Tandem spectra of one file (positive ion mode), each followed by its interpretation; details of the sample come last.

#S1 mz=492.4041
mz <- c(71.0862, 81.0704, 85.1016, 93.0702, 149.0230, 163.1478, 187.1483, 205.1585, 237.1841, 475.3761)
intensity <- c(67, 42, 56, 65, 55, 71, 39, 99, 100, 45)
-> Assigned ions: 205.1585 C14H21O+, 163.1478 C12H19+, 71.0862 C5H11+. C30H54NO4+; most likely C30H50O4 as [M+NH4]+. No structure assigned. Retention 529 s.
Possible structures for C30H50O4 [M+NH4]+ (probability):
- 0.10 Diundecyl phthalate, CCCCCCCCCCCOC(=O)c1ccccc1C(=O)OCCCCCCCCCCC
- 0.90 other

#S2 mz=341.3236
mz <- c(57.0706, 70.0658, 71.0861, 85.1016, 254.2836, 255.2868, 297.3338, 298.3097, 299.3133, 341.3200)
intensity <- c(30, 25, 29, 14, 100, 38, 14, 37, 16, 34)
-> Losses from the precursor: CO2 to 297.3338. The ion is C21H42NO2+. The selected precursor is its M+1 isotope peak. Retention 515 s.

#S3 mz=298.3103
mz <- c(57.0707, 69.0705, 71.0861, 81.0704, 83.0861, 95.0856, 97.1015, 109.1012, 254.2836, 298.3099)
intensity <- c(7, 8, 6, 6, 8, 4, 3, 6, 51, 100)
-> Fragments: 83.0861 C6H11+, 69.0705 C5H9+, 57.0707 C4H9+. The ion is C19H40NO+. Retention 521 s.

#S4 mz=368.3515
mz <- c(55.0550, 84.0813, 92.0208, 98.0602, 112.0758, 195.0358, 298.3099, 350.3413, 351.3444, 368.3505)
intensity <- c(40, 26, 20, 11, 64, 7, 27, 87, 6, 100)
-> Losses from the precursor: H2O to 350.3413. Small ions: 112.0758 C6H10NO+, 98.0602 C5H8NO+, 84.0813 C5H10N+. Commonly read as 84.0813 (lysine or pipecolate immonium), though other structures fit. Retention 501 s.

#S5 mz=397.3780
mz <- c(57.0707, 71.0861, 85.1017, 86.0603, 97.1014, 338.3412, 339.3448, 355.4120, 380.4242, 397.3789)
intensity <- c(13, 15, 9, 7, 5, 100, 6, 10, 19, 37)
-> Small ions: 86.0603 C4H8NO+, 85.1017 C6H13+, 71.0861 C5H11+. Retention 517 s.

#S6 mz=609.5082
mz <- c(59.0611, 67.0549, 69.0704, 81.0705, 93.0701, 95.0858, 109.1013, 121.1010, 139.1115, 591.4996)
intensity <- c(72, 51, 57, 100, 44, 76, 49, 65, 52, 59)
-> Losses from the precursor: H2O to 591.4996. Peaks explained: 591.4996 C37H67O5+, 139.1115 C9H15O+, 121.1010 C9H13+, 95.0858 C7H11+, 81.0705 C6H9+, 69.0704 C5H9+. Best ion formula, uncertain: C37H69O6+. Retention 532 s.

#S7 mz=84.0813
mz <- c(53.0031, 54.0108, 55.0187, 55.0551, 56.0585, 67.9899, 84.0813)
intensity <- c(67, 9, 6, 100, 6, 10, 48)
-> Best ion formula, uncertain: C5H10N+. Retention 545 s.

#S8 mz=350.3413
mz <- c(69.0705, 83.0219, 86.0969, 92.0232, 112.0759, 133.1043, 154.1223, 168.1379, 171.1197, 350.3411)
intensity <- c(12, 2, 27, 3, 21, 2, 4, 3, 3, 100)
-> A weak lead: FA 18:1 amide of piperidine, C23H43NO, [M+H]+. Retention 499 s.

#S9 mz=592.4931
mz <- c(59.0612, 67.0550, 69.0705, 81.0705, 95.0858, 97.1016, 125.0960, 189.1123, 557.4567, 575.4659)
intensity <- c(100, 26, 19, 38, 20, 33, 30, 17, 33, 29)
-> Losses from the precursor: H2O + NH3 to 557.4567. Fragments: 557.4567 C36H61O4+, 125.0960 C8H13O+, 97.1016 C7H13+, 95.0858 C7H11+, 81.0705 C6H9+, 67.0550 C5H7+. Best ion formula, uncertain: C36H66NO5+. Retention 531 s.

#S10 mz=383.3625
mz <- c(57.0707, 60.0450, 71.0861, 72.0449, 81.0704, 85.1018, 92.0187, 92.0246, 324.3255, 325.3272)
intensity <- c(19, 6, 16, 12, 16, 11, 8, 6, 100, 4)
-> Small ions: 81.0704 C6H9+, 72.0449 C3H6NO+, 71.0861 C5H11+. Retention 503 s.

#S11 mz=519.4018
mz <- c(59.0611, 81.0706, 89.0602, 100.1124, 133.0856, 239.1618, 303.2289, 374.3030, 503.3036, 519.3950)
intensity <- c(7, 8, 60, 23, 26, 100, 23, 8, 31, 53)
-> Small ions: 100.1124 C6H14N+, 89.0602 C4H9O2+. Commonly read as 89.0602 (polyethylene glycol unit), though other structures fit. Retention 498 s.

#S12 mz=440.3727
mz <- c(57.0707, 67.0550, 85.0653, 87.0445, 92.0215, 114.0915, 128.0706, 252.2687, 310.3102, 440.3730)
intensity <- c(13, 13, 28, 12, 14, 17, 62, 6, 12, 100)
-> Fragments: 128.0706 C6H10NO2+, 85.0653 C5H9O+. Best ion formula, uncertain: C26H50NO4+. Retention 521 s.

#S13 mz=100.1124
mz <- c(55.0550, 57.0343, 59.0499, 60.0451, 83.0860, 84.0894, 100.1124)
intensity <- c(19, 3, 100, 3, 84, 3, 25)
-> Losses from the precursor: NH3 to 83.0860, C2H7N to 55.0550. Small ions: 83.0860 C6H11+. Retention 545 s.

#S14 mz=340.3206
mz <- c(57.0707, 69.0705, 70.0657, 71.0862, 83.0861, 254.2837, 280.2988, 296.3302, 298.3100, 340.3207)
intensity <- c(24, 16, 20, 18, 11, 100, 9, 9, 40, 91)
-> Losses from the precursor: C2H2O to 298.3100. Main product ions: 71.0862 C5H11+, 70.0657 C4H8N+, 69.0705 C5H9+, 57.0707 C4H9+. The ion is C21H42NO2+. Retention 519 s.

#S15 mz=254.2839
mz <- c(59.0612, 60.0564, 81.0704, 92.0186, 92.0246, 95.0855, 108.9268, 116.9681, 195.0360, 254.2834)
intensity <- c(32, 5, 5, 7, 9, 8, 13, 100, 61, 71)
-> Unassigned. Retention 522 s.

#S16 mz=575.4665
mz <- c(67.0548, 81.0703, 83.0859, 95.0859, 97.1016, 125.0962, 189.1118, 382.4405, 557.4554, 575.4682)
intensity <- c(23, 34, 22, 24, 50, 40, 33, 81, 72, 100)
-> Fragment formulas: 189.1118 C9H17O4+, 125.0962 C8H13O+, 97.1016 C7H13+, 95.0859 C7H11+, 81.0703 C6H9+, 67.0548 C5H7+. C36H63O5+; most likely C36H62O5 as [M+H]+. No structure assigned. Retention 532 s.

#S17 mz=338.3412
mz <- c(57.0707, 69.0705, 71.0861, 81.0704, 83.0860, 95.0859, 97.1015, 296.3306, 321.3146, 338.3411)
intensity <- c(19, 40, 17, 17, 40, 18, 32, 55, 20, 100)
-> Losses from the precursor: C2H2O to 296.3306. Assigned ions: 97.1015 C7H13+, 95.0859 C7H11+, 83.0860 C6H11+, 81.0704 C6H9+, 69.0705 C5H9+, 57.0707 C4H9+. The ion is C22H44NO+. May be an in-source fragment. Retention 510 s.

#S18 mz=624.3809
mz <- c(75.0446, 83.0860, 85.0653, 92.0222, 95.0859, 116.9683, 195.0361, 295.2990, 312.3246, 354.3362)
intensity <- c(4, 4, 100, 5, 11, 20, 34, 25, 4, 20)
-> Small ions: 95.0859 C7H11+, 85.0653 C5H9O+. Retention 549 s.

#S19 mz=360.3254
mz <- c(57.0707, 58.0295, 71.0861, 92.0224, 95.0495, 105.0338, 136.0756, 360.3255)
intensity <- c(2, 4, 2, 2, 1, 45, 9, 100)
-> Fragment formulas: 136.0756 C8H10NO+, 105.0338 C7H5O+, 58.0295 C2H4NO+, 57.0707 C4H9+. Likely N-hexadecyl-N-methylbenzamide, CCCCCCCCCCCCCCCCN(C)C(=O)c1ccccc1 or a close isomer (C24H41NO, [M+H]+). Retention 524 s.
Possible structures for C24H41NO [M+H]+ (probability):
- 0.74 N-hexadecyl-N-methylbenzamide, CCCCCCCCCCCCCCCCN(C)C(=O)c1ccccc1
- 0.26 other

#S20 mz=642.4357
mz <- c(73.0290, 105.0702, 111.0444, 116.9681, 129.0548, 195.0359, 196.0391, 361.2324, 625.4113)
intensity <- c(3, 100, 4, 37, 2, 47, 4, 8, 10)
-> Losses from the precursor: NH3 to 625.4113. Small ions: 105.0702 C8H9+. Retention 513 s.

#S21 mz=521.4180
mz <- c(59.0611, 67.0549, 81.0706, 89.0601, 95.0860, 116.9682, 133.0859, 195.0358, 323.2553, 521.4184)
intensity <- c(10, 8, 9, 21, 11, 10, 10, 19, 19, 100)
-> Small ions: 133.0859 C6H13O3+, 95.0860 C7H11+, 89.0601 C4H9O2+. Commonly read as 133.0859 (polyethylene glycol unit), 89.0601 (polyethylene glycol unit), though other structures fit. Retention 533 s.

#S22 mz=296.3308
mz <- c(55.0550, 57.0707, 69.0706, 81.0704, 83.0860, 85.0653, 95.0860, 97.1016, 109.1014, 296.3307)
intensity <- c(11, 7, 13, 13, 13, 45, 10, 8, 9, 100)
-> The ion is C20H42N+. This scan alone may not settle the call. Retention 547 s.

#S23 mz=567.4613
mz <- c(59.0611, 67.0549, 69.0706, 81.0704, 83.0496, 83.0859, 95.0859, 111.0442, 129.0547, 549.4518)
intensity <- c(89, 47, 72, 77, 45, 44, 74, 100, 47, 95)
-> Losses from the precursor: H2O to 549.4518. Small ions: 111.0442 C6H7O2+, 95.0859 C7H11+, 81.0704 C6H9+. Retention 528 s.

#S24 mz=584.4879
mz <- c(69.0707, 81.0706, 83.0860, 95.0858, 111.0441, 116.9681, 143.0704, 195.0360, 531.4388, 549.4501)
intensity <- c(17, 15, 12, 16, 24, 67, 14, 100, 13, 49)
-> Small ions: 143.0704 C7H11O3+, 111.0441 C6H7O2+, 95.0858 C7H11+. Retention 527 s.

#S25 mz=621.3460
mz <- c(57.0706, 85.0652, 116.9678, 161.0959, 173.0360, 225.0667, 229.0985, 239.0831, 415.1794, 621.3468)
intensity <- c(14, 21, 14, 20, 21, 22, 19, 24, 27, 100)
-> Small ions: 161.0959 C11H13O+, 85.0652 C5H9O+. Retention 540 s.

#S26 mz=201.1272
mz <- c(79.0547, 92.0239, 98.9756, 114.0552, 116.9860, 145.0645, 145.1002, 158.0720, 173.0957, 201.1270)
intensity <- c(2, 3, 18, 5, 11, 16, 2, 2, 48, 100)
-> Losses from the precursor: C2H4 to 173.0957, C4H8 to 145.0645. Best ion formula, uncertain: C14H17O+. The call may need more than this one scan. Retention 534 s.
Possible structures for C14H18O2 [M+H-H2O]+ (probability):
- 0.09 3-(4-ethoxyphenyl)cyclohex-2-en-1-ol, CCOc1ccc(C2=CC(O)CCC2)cc1
- 0.03 6-(4-ethoxyphenyl)bicyclo[3.1.0]hexan-6-ol, CCOc1ccc(C2(O)C3CCCC32)cc1
- 0.03 3-(3-ethoxyphenyl)cyclohex-2-en-1-ol, CCOc1cccc(C2=CC(O)CCC2)c1
- 0.85 other

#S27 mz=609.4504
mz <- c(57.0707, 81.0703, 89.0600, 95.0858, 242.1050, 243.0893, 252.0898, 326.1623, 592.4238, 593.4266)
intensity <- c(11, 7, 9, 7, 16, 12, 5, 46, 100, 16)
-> Small ions: 95.0858 C7H11+, 89.0600 C4H9O2+, 81.0703 C6H9+. Retention 544 s.

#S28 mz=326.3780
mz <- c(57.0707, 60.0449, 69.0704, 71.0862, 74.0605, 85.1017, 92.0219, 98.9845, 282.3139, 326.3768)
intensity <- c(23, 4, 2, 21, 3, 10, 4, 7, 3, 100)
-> Small ions: 85.1017 C6H13+, 71.0862 C5H11+, 60.0449 C2H6NO+. Retention 523 s.

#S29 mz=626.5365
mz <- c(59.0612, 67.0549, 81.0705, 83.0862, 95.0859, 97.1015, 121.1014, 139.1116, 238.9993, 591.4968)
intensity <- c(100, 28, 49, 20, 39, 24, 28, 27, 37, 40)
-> C37H72NO6+; most likely C37H68O6 as [M+NH4]+. No structure assigned. Retention 533 s.

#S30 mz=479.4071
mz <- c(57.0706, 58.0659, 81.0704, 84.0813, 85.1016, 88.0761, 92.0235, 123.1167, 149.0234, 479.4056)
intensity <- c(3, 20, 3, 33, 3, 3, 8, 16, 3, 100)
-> Small ions: 123.1167 C9H15+, 88.0761 C4H10NO+, 84.0813 C5H10N+. Commonly read as 84.0813 (lysine or pipecolate immonium), though other structures fit. Retention 543 s.

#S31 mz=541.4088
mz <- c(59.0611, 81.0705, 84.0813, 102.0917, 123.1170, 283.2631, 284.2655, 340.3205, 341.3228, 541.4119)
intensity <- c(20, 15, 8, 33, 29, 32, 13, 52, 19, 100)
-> Small ions: 123.1170 C9H15+, 102.0917 C5H12NO+, 81.0705 C6H9+. Retention 532 s.

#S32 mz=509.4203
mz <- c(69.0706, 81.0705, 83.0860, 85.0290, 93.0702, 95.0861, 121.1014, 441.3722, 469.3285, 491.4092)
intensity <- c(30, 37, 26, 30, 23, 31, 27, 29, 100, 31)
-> Small ions: 95.0861 C7H11+, 85.0290 C4H5O2+, 81.0705 C6H9+. Retention 532 s.

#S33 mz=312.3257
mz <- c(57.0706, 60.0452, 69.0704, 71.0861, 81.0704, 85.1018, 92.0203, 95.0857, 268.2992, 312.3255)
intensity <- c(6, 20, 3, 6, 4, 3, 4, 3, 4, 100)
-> Main product ions: 81.0704 C6H9+, 71.0861 C5H11+, 60.0452 C2H6NO+, 57.0706 C4H9+. C20H42NO+; most likely C20H41NO as [M+H]+. No structure assigned. Retention 534 s.
Possible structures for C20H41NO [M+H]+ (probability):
- 0.27 N-octadecylacetamide, CCCCCCCCCCCCCCCCCCNC(C)=O
- 0.73 other

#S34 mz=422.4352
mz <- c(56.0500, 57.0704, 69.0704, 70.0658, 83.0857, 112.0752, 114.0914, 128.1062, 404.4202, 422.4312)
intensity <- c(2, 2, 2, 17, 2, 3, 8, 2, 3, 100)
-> Formula candidates: C28H56NO+ (score 0.67, explains 68%). The first would be C28H55NO as [M+H]+. Assuming C28H56NO+: peaks explained: 114.0914 C6H12NO+, 112.0752 C6H10NO+, 70.0658 C4H8N+, 56.0500 C3H6N+. Retention 506 s.

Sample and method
Sample origin: Homo sapiens
Acquired on: Q-Exactive MS
Study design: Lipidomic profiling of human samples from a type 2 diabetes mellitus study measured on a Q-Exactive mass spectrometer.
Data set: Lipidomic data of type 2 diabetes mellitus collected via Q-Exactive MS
Tags: metabolomics
Accession: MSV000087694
